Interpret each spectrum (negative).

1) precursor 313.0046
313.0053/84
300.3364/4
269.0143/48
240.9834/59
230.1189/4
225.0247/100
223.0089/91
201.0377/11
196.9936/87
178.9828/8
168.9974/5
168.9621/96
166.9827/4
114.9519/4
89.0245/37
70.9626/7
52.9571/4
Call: Precursor loses CO2 to 269.0143. Formula: undetermined. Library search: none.

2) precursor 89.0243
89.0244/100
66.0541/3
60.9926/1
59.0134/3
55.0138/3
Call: Ion C3H5O3-, likely [M-H]- of C3H6O3; structure open.

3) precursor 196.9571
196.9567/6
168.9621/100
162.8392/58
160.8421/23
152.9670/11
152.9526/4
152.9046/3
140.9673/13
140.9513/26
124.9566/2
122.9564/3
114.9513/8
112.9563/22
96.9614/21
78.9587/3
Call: Reads as inorganic or metal-containing ion.
